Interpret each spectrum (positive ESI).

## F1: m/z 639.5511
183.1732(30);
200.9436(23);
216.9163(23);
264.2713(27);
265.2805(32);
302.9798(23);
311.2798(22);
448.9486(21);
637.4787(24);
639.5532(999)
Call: Ion formula probably C39H75O6+. Retention 10.2 min.

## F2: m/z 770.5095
120.9693(457) "C2H2O4P+";
164.0114(922) "C4H7NO4P+";
226.9548(999);
401.2257(427);
629.4872(556);
643.5251(310);
704.6290(300);
727.4617(939) "C42H66NO7P+•";
728.4827(419) "C43H69O7P+•";
770.5141(438) "precursor"
Call: Ion formula probably C45H73NO7P+. Likely class: Glycerophospholipids. Estimated probability 0.56. Retention 10.3 min.

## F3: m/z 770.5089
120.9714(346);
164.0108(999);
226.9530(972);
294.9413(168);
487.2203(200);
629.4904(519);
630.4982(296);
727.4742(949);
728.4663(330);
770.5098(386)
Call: Likely the lipid PE 40:8 (C45H74NO8P, [M+H-H2O]+). Retention 10.9 min.

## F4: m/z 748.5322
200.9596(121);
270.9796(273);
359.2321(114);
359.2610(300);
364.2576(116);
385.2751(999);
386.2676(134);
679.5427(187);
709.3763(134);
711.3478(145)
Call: No annotation. Retention 11.0 min.

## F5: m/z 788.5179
120.9707(410);
164.0109(999);
167.9852(319);
184.0717(219);
226.9527(350);
647.4924(578);
648.5012(472);
649.5201(259);
745.4764(270) "C41H71NaO8P+";
788.5193(434) "precursor"
Call: Ion formula probably C43H76NNaO8P+. Likely class: Glycerophospholipids. Estimated probability 0.76. Retention 11.2 min.

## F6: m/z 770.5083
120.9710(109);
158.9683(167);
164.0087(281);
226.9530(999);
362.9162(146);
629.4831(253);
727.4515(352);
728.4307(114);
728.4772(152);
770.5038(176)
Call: Ion formula probably C45H73NO7P+. Retention 11.4 min.

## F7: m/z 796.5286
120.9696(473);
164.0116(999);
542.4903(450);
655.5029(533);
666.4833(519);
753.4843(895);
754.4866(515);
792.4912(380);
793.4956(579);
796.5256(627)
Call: Neutral losses: C3H6 to 754.4866. Retention 12.1 min.

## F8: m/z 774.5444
145.1053(100);
146.9868(109);
164.0095(108);
184.0766(284) "C12H10NO+";
292.2889(106);
305.2861(115) "C21H37O+";
385.2723(999);
386.2778(323);
390.2773(214);
728.4623(117)
Call: Ion formula probably C45H77NO7P+. Likely class: Glycerophospholipids. Estimated probability 0.79. Retention 12.4 min.

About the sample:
Source given for the study: animalia
MS platform: maXis
Preparation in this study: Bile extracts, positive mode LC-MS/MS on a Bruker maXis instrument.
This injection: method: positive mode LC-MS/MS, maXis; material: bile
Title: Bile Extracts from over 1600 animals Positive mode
